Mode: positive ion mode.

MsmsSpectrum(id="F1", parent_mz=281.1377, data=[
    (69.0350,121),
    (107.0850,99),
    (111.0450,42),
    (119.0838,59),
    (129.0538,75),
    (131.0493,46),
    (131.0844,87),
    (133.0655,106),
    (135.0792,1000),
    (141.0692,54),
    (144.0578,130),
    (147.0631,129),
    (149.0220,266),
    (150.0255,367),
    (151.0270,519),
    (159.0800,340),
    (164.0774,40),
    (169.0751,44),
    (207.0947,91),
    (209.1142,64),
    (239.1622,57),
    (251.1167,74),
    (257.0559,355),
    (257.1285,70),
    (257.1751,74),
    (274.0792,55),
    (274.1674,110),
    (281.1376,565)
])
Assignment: Ion formula probably C15H21O5+. (p = 0.53). Elutes at 28 s.
Assigned peaks: 107.0850 = C8H11+ | 111.0450 = C6H7O2+ | 129.0538 = C6H9O3+ | 131.0493 = C9H7O+ | 131.0844 = C10H11+ | 133.0655 = C9H9O+ | 135.0792 = C9H11O+ | 141.0692 = C11H9+ | 149.0220 = C8H5O3+ | 159.0800 = C11H11O+ | 281.1376 = C15H21O5+ precursor

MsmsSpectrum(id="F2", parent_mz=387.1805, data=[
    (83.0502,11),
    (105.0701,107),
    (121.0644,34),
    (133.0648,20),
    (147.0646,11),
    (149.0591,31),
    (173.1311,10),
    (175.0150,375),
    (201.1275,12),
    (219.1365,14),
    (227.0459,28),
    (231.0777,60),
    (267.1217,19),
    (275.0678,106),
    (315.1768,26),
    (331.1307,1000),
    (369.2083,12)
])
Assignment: The ion is C22H27O6+. A better scan would help confirm this. Elutes at 40 s.

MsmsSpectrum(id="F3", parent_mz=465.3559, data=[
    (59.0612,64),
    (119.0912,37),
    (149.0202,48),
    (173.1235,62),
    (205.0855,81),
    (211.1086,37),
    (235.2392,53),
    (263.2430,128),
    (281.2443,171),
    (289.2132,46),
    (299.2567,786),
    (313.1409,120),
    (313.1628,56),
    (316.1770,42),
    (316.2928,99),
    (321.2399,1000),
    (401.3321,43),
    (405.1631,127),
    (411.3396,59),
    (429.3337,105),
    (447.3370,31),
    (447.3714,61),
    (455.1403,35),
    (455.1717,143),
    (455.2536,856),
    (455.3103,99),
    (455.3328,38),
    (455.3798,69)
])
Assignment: Losses from the precursor: 2 H2O to 429.3337. Small ions: 59.0612 C2H7N2+. Formula: undetermined. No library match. Elutes at 67 s.

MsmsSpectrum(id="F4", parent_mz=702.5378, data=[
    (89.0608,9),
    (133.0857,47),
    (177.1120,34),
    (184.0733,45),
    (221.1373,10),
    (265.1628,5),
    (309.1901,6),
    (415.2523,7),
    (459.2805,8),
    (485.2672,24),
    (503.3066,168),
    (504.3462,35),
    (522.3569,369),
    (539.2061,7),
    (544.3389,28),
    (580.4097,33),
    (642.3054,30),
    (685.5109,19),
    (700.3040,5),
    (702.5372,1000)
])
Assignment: Ion formula probably C35H76NO12+. Elutes at 103 s.

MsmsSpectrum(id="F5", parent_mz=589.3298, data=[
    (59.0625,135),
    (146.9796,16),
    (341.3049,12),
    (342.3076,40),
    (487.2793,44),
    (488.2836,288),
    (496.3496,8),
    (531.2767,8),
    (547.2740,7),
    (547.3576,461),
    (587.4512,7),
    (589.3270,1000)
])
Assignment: Ion formula probably C35H45N2O6+. This ion alone may not settle the call. Elutes at 134 s.

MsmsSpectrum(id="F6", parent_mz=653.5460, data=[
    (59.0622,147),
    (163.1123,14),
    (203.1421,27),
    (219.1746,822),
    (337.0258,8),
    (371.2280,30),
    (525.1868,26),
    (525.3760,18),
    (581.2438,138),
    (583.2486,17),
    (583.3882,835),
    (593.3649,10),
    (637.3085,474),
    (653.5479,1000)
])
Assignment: Ion formula probably C38H73N2O6+. This ion alone may not settle the call. Elutes at 150 s.

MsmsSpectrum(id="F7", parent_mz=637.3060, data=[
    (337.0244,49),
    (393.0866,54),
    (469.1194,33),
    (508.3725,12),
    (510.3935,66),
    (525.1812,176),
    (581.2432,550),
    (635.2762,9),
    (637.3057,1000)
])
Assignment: Ion formula probably C33H51O8P2+. This ion alone may not settle the call. (p = 0.76). Elutes at 162 s.
Assigned peaks: 393.0866 = C15H23O8P2+ | 469.1194 = C21H27O8P2+ | 525.1812 = C25H35O8P2+ | 581.2432 = C29H43O8P2+ loss of C4H8 | 637.3057 = C33H51O8P2+ precursor

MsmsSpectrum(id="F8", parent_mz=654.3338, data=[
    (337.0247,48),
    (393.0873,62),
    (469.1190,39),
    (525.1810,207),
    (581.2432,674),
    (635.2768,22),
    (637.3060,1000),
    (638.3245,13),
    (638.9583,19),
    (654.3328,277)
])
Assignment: [M+NH4]+ of C33H50O8P2; best candidate, uncertain: CC(C)(C)c1ccc(OP2(=O)OCC3(CO2)COP(=O)(Oc2ccc(C(C)(C)C)cc2C(C)(C)C)OC3)c(C(C)(C)C)c1. (p = 0.63). Elutes at 162 s.
Possible structures for C33H50O8P2 [M+NH4]+ (probability): CC(C)(C)c1ccc(OP2(=O)OCC3(CO2)COP(=O)(Oc2ccc(C(C)(C)C)cc2C(C)(C)C)OC3)c(C(C)(C)C)c1: 0.63 | other: 0.37
Assigned peaks: 393.0873 = C15H23O8P2+ | 525.1810 = C25H35O8P2+ | 581.2432 = C29H43O8P2+ loss of C4H11N | 637.3060 = C33H51O8P2+ loss of NH3 | 654.3328 = C33H54NO8P2+ precursor

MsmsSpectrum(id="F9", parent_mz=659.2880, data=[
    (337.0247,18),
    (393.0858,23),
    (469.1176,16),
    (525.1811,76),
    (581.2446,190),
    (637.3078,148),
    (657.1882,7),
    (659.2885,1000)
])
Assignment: Ion formula probably C33H50NaO8P2+. (p = 0.66). Elutes at 162 s.
Possible structures for C33H50O8P2 [M+Na]+ (probability): CC(C)(C)c1ccc(OP2(=O)OCC3(CO2)COP(=O)(Oc2ccc(C(C)(C)C)cc2C(C)(C)C)OC3)c(C(C)(C)C)c1: 0.48 | other: 0.52
Assigned peaks: 581.2446 = C29H43O8P2+ loss of C4H7Na | 659.2885 = C33H50NaO8P2+ precursor

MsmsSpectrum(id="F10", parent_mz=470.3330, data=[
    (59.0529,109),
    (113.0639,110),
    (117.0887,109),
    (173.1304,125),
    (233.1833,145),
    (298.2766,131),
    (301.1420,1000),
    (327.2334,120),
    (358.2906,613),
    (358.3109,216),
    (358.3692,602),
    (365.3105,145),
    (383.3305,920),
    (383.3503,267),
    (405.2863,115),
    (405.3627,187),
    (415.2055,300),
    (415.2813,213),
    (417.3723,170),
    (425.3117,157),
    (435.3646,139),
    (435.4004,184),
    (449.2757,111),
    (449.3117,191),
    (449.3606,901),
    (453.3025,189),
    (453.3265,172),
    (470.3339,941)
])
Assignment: Losses from the precursor: NH3 to 453.3025, CH3NO to 425.3117. Formula: undetermined. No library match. Elutes at 165 s.

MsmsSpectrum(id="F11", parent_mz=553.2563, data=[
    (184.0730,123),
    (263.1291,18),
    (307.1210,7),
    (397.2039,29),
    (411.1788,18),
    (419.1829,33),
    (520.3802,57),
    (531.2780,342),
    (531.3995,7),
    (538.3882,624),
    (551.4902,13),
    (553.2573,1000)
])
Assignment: Ion formula probably C33H38NaO6+. This ion alone may not settle the call. Elutes at 168 s.

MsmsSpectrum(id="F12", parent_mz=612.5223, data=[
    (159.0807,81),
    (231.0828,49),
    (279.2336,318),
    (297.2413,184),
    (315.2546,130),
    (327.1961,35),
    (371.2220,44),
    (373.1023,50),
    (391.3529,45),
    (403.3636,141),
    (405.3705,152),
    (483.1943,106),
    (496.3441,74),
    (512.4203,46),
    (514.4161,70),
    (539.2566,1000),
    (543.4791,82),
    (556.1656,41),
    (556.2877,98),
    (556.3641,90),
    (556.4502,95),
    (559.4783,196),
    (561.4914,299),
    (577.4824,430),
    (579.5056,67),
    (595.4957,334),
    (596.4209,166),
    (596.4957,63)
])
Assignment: Ion formula probably C36H70NO6+. (p = 0.58). Elutes at 173 s.
Assigned peaks: 159.0807 = C11H11O+ | 279.2336 = C18H31O2+ | 297.2413 = C18H33O3+ | 391.3529 = C26H47O2+ | 405.3705 = C27H49O2+ | 577.4824 = C36H65O5+ loss of H2O + NH3 | 595.4957 = C36H67O6+ loss of NH3

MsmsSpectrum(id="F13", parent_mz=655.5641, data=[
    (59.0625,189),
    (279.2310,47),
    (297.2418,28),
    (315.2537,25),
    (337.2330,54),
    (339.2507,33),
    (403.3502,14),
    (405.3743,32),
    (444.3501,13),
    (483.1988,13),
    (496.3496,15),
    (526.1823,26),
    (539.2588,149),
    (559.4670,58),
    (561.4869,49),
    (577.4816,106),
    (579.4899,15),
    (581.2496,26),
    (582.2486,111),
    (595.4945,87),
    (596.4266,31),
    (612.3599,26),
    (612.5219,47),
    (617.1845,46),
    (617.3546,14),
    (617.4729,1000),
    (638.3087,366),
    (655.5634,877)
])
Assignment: The ion is C38H75N2O6+. This ion alone may not settle the call. Much of the strong signal is not assigned to this ion. Elutes at 173 s.

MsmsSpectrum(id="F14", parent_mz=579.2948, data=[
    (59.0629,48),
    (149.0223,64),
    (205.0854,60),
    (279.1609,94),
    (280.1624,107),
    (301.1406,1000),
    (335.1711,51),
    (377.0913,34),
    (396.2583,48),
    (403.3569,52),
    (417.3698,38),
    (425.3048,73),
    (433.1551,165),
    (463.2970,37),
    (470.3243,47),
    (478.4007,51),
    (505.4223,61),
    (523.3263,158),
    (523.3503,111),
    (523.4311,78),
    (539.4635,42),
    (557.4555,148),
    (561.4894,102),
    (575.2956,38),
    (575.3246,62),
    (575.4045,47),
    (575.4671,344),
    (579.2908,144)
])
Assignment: Ion formula probably C32H44NaO8+. (p = 0.53). Elutes at 175 s.
Assigned peaks: 149.0223 = C8H5O3+ | 205.0854 = C12H13O3+ | 335.1711 = C15H27O8+ | 579.2908 = C32H44NaO8+ precursor

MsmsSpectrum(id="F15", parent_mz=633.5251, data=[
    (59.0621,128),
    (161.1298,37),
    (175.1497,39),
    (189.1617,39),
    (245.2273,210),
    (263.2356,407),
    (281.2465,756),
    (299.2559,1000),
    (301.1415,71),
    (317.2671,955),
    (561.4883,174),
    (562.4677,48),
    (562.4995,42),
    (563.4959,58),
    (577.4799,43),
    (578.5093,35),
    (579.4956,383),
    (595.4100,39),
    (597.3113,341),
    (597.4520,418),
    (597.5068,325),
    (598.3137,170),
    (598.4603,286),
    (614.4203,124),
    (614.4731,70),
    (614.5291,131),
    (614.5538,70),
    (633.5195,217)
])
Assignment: Possibly a dimer of the ion at 317.2671. Tentative formulas, best first: C36H74O6P+, score 0.34. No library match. Elutes at 176 s.

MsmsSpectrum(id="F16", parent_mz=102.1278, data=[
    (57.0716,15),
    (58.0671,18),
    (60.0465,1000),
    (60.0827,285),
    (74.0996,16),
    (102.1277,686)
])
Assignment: Ion formula probably C6H16N+. Much of the strong signal is not assigned to this ion. Elutes at 177 s.

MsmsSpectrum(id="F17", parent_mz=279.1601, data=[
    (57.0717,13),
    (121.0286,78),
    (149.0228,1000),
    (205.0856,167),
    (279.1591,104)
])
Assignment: [M+H]+ of C16H22O4; a weak lead is Dibutyl phthalate, CCCCOC(=O)c1ccccc1C(=O)OCCCC or something close to it. (p = 0.52). Elutes at 177 s.
Possible structures for C16H22O4 [M+H]+ (probability): Dibutyl phthalate, CCCCOC(=O)c1ccccc1C(=O)OCCCC: 0.34 | Butyl isobutyl phthalate, CCCCOC(=O)c1ccccc1C(=O)OCC(C)C: 0.08 | Octyl hydrogen phthalate, CCCCCCCCOC(=O)c1ccccc1C(=O)O: 0.07 | Diisobutyl phthalate, CC(C)COC(=O)c1ccccc1C(=O)OCC(C)C: 0.06 | other: 0.45
Assigned peaks: 121.0286 = C7H5O2+ | 149.0228 = C8H5O3+ | 205.0856 = C12H13O3+ loss of C4H10O | 279.1591 = C16H23O4+ precursor

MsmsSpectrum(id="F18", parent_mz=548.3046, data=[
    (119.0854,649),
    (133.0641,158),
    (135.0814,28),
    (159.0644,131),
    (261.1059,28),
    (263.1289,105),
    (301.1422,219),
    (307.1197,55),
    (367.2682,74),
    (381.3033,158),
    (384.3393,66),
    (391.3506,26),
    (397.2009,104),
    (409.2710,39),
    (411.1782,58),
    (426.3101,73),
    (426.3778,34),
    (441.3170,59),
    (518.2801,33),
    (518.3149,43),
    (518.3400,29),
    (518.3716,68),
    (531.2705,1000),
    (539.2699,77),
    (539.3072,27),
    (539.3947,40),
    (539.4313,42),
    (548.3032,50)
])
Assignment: C33H42NO6+; most likely C33H38O6 as [M+NH4]+. No structure assigned. (p = 0.85). Elutes at 178 s.
Assigned peaks: 119.0854 = C9H11+ | 133.0641 = C9H9O+ | 159.0644 = C7H11O4+ | 263.1289 = C15H19O4+ | 301.1422 = C18H21O4+ | 397.2009 = C24H29O5+ | 411.1782 = C24H27O6+ | 441.3170 = C32H41O+ | 531.2705 = C33H39O6+ loss of NH3 | 548.3032 = C33H42NO6+ precursor

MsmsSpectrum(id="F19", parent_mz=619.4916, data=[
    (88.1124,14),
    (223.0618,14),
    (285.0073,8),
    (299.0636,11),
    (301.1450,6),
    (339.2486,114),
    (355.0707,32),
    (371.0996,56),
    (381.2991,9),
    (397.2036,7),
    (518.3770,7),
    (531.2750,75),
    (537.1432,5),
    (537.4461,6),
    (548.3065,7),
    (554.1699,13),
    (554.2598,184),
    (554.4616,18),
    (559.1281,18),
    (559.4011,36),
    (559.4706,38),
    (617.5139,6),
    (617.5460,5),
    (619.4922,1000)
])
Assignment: The ion is C36H68NaO6+. This ion alone may not settle the call. Elutes at 179 s.

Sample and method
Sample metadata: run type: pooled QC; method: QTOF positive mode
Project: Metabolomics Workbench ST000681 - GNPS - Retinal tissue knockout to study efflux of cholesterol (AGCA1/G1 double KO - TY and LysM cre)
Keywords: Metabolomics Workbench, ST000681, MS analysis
